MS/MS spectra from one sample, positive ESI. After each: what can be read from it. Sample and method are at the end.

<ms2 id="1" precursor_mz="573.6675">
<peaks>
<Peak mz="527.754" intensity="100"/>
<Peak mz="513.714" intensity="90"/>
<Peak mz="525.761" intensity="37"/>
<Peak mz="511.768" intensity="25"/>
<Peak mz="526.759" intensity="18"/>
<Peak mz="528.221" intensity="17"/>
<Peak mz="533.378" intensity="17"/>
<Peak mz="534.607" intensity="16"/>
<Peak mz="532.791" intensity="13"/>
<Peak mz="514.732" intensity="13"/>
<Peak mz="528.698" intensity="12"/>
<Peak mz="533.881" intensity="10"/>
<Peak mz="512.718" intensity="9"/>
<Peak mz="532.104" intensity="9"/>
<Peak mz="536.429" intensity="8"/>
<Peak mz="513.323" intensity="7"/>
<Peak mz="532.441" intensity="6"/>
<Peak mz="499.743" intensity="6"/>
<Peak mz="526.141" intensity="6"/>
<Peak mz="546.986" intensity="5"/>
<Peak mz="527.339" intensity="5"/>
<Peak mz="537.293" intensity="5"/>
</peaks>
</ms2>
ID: Likely inorganic or metal-containing ion. It comes off at 18.7 min.

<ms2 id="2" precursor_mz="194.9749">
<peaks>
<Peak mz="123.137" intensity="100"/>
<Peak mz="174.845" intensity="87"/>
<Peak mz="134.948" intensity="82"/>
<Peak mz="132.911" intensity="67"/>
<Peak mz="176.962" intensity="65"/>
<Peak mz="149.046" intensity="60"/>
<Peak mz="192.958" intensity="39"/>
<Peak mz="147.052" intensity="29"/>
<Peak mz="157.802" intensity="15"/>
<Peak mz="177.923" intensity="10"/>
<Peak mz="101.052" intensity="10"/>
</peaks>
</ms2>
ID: Likely inorganic or metal-containing ion. It comes off at 3.3 min.

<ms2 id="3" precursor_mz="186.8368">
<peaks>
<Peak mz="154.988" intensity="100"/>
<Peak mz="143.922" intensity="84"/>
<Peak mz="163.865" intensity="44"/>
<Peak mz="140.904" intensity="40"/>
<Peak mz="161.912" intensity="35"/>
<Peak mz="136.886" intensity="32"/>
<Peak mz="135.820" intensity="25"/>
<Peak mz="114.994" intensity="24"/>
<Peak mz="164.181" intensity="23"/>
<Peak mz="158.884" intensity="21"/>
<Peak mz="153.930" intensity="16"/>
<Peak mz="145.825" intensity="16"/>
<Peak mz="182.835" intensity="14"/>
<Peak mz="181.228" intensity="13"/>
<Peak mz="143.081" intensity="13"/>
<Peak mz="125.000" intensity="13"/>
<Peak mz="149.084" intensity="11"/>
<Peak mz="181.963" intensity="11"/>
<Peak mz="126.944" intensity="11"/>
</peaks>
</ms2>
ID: Likely inorganic or metal-containing ion. It comes off at 19.0 min.

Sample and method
Species: Fungi
Mass spectrometer: amaZon X
Preparation in this study: Crude extracts of fungal strains in pure culture analysed by UPLC-ESI-MS/MS on an amaZon X ion trap.
Sample metadata: setting: root endosphere isolate; method: UPLC-ESI-MS/MS, amaZon X; material: crude extract of pure fungal culture
Dataset: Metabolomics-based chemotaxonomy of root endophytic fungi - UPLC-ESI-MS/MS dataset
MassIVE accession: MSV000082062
